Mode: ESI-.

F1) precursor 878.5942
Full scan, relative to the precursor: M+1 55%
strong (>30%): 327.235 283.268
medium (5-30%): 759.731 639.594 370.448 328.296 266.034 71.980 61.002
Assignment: Best ion formula, uncertain: C49H85NO10P-. Some main peaks are unassigned, so the spectrum may be mixed. Observed at 619 s.

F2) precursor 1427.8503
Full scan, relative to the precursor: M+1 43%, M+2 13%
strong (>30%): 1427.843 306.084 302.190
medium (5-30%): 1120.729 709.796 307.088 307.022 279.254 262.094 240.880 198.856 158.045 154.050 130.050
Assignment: Ion C69H124N3O27-, likely [M-H]- of C69H125N3O27; structure open. Class: Sphingolipids. The selected precursor is its M+1 isotope peak. Estimated probability 0.83. Observed at 619 s.

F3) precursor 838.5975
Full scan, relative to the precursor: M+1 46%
strong (>30%): 303.233 [C20H31O2-]
medium (5-30%): 704.063 559.379 [C30H56O7P-] 492.343 341.924 329.248 302.193 [C22H24N-] 103.016 89.004 78.958 61.002
Assignment: Best ion formula, uncertain: C47H85NO9P-. Estimated probability 0.77. Observed at 607 s.

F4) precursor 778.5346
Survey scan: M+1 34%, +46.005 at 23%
strong (>30%): 303.232 [C18H32NaO2-] 295.264 [C19H35O2-] 269.249 [C17H33O2-] 255.233 [C16H31O2-] 61.000
medium (5-30%): 758.877 718.546 606.751 329.247 [C20H34NaO2-] 309.708 222.877 78.958
Assignment: Likely the lipid PC 34:2 (C42H80NO8P, [M+Na-2H]-). This ion alone may not settle the call. Estimated probability 0.88. Observed at 616 s.

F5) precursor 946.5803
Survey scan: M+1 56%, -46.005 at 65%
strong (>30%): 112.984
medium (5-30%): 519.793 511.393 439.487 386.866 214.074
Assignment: Best ion formula, uncertain: C50H86NNaO12P-. This ion alone may not settle the call. Observed at 613 s.

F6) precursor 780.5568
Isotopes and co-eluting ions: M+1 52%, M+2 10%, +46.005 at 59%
strong (>30%): 303.233 [C20H31O2-] 269.249 [C17H33O2-]
medium (5-30%): 494.323 259.243 [C19H31-] 168.042 78.958 61.005 54.948
weak (<5%): 303.333 193.035 192.153 131.047 62.890
Assignment: Ion C44H79NO8P-, likely [M-H]- of C44H80NO8P; structure open. Estimated probability 0.79. Observed at 603 s.
Possible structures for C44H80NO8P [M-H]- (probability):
CCCCCC=CCC=CCC=CCC=CCCCC(=O)OC(COC(=O)CCCCCCCCCCCCCCCC)COP(=O)(O)OCCN(C)C (in silico): 12%
CCCCCC=CCC=CCC=CCC=CCCCC(=O)OCC(COP(=O)(O)OCCN(C)C)OC(=O)CCCCCCCCCCCCCCCC (in silico): 4%
not listed: 84%

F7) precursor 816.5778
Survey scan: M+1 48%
strong (>30%): 279.233 [C18H31O2-] 269.249 [C17H33O2-]
medium (5-30%): 207.848 125.919 76.021 61.001
Assignment: A weak lead: PC 34:2, C42H80NO8P, [M+CH3COO]-. This ion alone may not settle the call. Estimated probability 0.70. Observed at 616 s.

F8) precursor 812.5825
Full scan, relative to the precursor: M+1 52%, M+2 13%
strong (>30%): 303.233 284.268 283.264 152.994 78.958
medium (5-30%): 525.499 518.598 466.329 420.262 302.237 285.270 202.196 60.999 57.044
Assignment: Best ion formula, uncertain: C45H83NO9P-. This spectrum alone may not be enough to confirm it. Observed at 608 s.

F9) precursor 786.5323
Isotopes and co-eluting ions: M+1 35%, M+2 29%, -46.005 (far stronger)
strong (>30%): 283.264 [C18H35O2-] 279.234 [C18H31O2-] 152.995 78.958
medium (5-30%): 782.633 711.709 711.569 419.258 [C21H40O6P-] 161.927 61.007
Assignment: Composition C42H77NO10P-; not identified further. A better scan would help confirm this. Estimated probability 0.94. Observed at 615 s.

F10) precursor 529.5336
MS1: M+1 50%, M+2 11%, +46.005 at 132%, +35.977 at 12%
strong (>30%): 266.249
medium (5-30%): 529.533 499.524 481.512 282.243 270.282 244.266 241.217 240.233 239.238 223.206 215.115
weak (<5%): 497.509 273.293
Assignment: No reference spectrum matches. Candidate ion formulas, none certain: C32H69N2O3- (73% of fragment height). Observed at 604 s.

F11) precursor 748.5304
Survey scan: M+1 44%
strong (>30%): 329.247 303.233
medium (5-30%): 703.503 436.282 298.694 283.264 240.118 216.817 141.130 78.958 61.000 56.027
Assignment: Composition C43H75NO7P-; not identified further. A better scan would help confirm this. Observed at 614 s.

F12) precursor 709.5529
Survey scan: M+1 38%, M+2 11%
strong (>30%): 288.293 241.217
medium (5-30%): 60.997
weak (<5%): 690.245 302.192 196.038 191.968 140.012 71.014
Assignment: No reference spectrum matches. Candidate ion formulas, none certain: C37H78N2O8P- (89% of fragment height). Observed at 614 s.

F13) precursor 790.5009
strong (>30%): 327.233 303.233 [C20H31O2-] 302.240 283.263 281.247 [C16H34NaO2-] 78.958 61.006
medium (5-30%): 574.454 539.769 329.246 [C20H34NaO2-] 255.229 196.037 [C9H8O5-•] 140.011 89.957
Assignment: Likely the lipid PE O-36:5 (C41H74NO7P, [M-H+HCOONa]-). This ion alone may not settle the call. Estimated probability 0.86. The spectrum may be mixed. Observed at 617 s.

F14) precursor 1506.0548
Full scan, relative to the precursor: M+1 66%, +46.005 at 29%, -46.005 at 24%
strong (>30%): 281.248 279.233 [C18H31O2-]
medium (5-30%): 764.517 740.522 478.296 [C23H45NO7P-] 303.233 [C20H31O2-] 301.218 283.266 [C18H35O2-] 280.237 196.038 [C5H11NO5P-] 140.011
weak (<5%): 282.250 257.230 255.234 [C16H31O2-]
Assignment: Best ion formula, uncertain: C84H151N2O16P2-. This ion alone may not settle the call. Estimated probability 0.88. Observed at 606 s.

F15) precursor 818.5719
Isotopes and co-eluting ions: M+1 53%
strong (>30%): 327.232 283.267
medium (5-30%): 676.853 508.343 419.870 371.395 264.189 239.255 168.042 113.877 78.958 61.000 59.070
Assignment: Best ion formula, uncertain: C47H81NO8P-. This ion alone may not settle the call. Some main peaks are unassigned, so the spectrum may be mixed. Observed at 616 s.

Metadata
Source: Mus musculus
Mass spectrometer: Thermo Q Exactive HF-X Orbitrap
Extract: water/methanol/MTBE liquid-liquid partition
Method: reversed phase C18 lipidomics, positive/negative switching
Strain: C57BL/6J
Material: liver
Genotype: wild type
This injection: experimental factor(s): p53 +/+
Data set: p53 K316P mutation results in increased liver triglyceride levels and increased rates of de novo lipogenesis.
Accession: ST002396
